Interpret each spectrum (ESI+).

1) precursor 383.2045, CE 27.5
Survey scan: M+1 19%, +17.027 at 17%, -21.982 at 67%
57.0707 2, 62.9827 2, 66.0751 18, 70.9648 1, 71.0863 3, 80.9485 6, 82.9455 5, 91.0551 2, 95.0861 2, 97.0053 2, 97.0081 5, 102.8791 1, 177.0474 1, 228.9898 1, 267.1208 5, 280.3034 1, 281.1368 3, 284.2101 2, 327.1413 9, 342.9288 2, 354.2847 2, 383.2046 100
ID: Ion formula C18H32NaO7+; adduct and structure open. It comes off at 28.7 min.

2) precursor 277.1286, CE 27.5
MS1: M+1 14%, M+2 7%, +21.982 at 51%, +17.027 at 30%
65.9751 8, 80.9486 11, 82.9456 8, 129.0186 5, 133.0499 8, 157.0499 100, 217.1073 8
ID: [M+H]+ of C12H20O7, probably Triethyl citrate, CCOC(=O)CC(O)(CC(=O)OCC)C(=O)OCC. Likely class: Carboxylic acids and derivatives. It comes off at 28.7 min.
Peak formulas, by exact mass: m/z 217.1073 C10H17O5+ (loss of C2H4O2) | m/z 157.0499 C7H9O4+ | m/z 133.0499 C5H9O4+ | m/z 129.0186 C5H5O4+
Ranked candidates for C12H20O7 [M+H]+: 0.88 Triethyl citrate, CCOC(=O)CC(O)(CC(=O)OCC)C(=O)OCC | 0.12 other

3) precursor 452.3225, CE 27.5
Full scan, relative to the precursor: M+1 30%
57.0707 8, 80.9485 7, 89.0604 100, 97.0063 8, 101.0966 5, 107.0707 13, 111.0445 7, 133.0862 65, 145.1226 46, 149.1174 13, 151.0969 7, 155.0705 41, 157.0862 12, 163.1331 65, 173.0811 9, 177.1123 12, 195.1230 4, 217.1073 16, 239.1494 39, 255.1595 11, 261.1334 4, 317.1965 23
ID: [M+NH4]+ of C22H42O8, probably Bis[2-(2-butoxyethoxy)ethyl] hexandioate, CCCCOCCOCCOC(=O)CCCCC(=O)OCCOCCOCCCC. It comes off at 28.7 min.
Peak formulas, by exact mass: m/z 239.1494 C10H23O6+ | m/z 217.1073 C10H17O5+ | m/z 195.1230 C8H19O5+ | m/z 177.1123 C8H17O4+ | m/z 173.0811 C8H13O4+ | m/z 163.1331 C8H19O3+ (*OCCOCCOCCCC) | m/z 157.0862 C8H13O3+ | m/z 155.0705 C8H11O3+ | m/z 151.0969 C6H15O4+ | m/z 149.1174 C7H17O3+ | m/z 145.1226 C8H17O2+ (*CCOCCOCCCC) | m/z 133.0862 C6H13O3+ | m/z 111.0445 C6H7O2+ | m/z 107.0707 C4H11O3+ | m/z 101.0966 C6H13O+ (*CCOCCCC) | m/z 89.0604 C4H9O2+ | m/z 57.0707 C4H9+ (*CCCC)
Ranked candidates for C22H42O8 [M+NH4]+: 0.72 Bis[2-(2-butoxyethoxy)ethyl] hexandioate, CCCCOCCOCCOC(=O)CCCCC(=O)OCCOCCOCCCC | 0.28 other

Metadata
Organism: Homo sapiens
Mass spectrometer: Thermo Q Exactive Orbitrap
Preparation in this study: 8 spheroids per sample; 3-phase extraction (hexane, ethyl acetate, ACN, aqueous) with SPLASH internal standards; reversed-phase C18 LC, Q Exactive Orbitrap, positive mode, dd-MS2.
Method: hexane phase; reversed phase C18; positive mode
Treatment: adipogenic differentiation cocktail
Extract: hexane phase
Time: day 12
Strain: TERT-hWA
Material: Adipocyte spheroids
Title: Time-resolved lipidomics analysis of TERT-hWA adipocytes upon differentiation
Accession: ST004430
